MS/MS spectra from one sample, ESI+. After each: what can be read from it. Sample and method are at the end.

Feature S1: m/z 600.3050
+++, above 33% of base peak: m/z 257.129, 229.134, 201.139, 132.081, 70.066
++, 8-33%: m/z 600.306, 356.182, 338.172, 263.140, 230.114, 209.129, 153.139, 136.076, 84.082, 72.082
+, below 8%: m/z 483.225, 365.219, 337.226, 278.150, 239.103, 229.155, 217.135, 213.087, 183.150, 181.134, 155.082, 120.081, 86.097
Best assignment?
Likely formula C30H41N5O8 ([M+H]+, ion C30H42N5O8+). RT 9.8 min.
Peak formulas, by exact mass: 70.066 C4H8N+ | 72.082 C4H10N+ | 84.082 C5H10N+ | 86.097 C5H12N+ | 120.081 C8H10N+ | 132.081 C9H10N+ | 136.076 C8H10NO+ | 153.139 C9H17N2+ | 155.082 C7H11N2O2+ | 181.134 C10H17N2O+ | 183.150 C10H19N2O+ | 201.139 C13H17N2+ | 209.129 C11H17N2O2+ | 217.135 C13H17N2O+ | 229.134 C14H17N2O+ | 229.155 C11H21N2O3+ | 230.114 C9H16N3O4+ | 239.103 C11H15N2O4+ | 257.129 C15H17N2O2+ | 263.140 C14H19N2O3+ | 278.150 C14H20N3O3+ | 338.172 C16H24N3O5+ | 356.182 C16H26N3O6+ | 483.225 C25H31N4O6+ (C5H11NO2 lost) | 600.306 precursor

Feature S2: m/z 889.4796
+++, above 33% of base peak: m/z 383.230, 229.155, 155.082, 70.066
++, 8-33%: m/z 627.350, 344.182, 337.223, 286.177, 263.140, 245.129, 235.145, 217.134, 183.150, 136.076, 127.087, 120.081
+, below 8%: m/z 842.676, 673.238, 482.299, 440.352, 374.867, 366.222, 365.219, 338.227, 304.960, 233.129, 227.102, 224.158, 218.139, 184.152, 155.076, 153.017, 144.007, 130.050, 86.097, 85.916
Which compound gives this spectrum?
Best ion formula, uncertain: C41H65N10O12+. This spectrum alone may not be enough to confirm it. RT 9.8 min.
Peak formulas, by exact mass: 70.066 C4H8N+ | 86.097 C5H12N+ | 120.081 C8H10N+ | 127.087 C6H11N2O+ | 130.050 C5H8NO3+ | 136.076 C8H10NO+ | 155.082 C7H11N2O2+ | 183.150 C10H19N2O+ | 217.134 C13H17N2O+ | 229.155 C11H21N2O3+ | 233.129 C13H17N2O2+ | 235.145 C13H19N2O2+ | 245.129 C14H17N2O2+ | 263.140 C14H19N2O3+ | 286.177 C13H24N3O4+ | 337.223 C16H33O7+ | 344.182 C15H26N3O6+

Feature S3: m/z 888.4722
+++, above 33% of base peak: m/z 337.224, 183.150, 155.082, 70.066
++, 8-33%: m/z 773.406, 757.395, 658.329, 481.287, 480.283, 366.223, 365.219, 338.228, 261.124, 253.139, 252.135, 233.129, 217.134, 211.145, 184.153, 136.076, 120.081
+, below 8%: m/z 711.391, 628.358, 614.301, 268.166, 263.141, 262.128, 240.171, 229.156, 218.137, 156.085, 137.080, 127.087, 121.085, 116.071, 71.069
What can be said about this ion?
Likely formula C46H62N8O10 ([M+H]+, ion C46H63N8O10+). The selected precursor is its M+1 isotope peak. RT 9.8 min.

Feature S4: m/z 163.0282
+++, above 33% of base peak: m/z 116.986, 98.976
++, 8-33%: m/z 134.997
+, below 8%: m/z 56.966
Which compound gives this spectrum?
Likely inorganic or metal-containing ion. RT 9.8 min.

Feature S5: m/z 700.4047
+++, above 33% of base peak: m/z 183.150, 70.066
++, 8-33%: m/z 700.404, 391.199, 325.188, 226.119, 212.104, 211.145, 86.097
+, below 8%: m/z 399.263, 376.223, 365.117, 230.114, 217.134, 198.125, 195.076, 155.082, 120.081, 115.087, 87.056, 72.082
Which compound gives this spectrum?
Likely formula C35H53N7O8 ([M+H]+, ion C35H54N7O8+). RT 9.8 min.
Peak formulas, by exact mass: 70.066 C4H8N+ | 72.082 C4H10N+ | 86.097 C5H12N+ | 87.056 C3H7N2O+ | 155.082 C7H11N2O2+ | 183.150 C10H19N2O+ | 211.145 C11H19N2O2+ | 212.104 C9H14N3O3+ | 226.119 C10H16N3O3+ | 230.114 C9H16N3O4+ | 325.188 C15H25N4O4+ | 391.199 C19H27N4O5+ | 700.404 precursor

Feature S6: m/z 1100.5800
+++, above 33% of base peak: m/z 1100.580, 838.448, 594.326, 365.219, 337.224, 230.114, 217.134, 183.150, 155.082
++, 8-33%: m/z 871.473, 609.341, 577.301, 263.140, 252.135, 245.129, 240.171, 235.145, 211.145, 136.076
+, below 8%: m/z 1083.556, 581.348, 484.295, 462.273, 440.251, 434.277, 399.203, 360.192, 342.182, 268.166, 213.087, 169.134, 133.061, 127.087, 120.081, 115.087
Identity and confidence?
Composition C55H78N11O13+; not identified further. RT 9.8 min.
Peak formulas, by exact mass: 120.081 C8H10N+ | 127.087 C6H11N2O+ | 136.076 C8H10NO+ | 155.082 C7H11N2O2+ | 183.150 C10H19N2O+ | 211.145 C11H19N2O2+ | 213.087 C9H13N2O4+ | 217.134 C13H17N2O+ | 230.114 C9H16N3O4+ | 235.145 C13H19N2O2+ | 240.171 C12H22N3O2+ | 245.129 C14H17N2O2+ | 252.135 C12H18N3O3+ | 263.140 C14H19N2O3+ | 1083.556 C55H75N10O13+ (NH3 lost) | 1100.580 precursor

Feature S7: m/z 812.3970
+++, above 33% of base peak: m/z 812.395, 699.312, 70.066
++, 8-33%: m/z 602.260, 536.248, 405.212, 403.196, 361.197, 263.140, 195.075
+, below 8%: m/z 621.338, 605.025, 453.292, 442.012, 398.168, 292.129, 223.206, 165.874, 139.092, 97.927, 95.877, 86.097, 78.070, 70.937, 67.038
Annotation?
Composition C41H55N7NaO9+; not identified further. This scan alone may not settle the call. RT 9.8 min.
Peak formulas, by exact mass: 70.066 C4H8N+ | 86.097 C5H12N+ | 195.075 C7H12N2NaO3+ | 223.206 C15H27O+ | 263.140 C14H19N2O3+ | 292.129 C13H15N7Na+ | 453.292 C31H37N2O+ | 621.338 C31H46N6NaO6+ (C10H9NO3 lost) | 812.395 precursor

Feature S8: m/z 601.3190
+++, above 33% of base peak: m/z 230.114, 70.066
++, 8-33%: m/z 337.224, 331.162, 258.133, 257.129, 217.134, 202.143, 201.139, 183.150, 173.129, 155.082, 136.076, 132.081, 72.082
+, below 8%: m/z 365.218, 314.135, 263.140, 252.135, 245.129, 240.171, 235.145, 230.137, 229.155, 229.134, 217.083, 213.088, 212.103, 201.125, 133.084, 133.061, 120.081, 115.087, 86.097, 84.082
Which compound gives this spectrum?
By mass alone: 173.129 C8H17N2O2+, 155.082 C7H11N2O2+, 136.076 C8H10NO+, 132.081 C9H10N+, 86.097 C5H12N+. RT 9.9 min.

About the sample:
Organism: Pseudomonas vranovensis
Mass spectrometer: Q Exactive
Preparation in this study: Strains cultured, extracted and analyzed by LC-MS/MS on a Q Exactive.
Strain: T-26
Data set: Tiny Earth JGI strains Batch 1
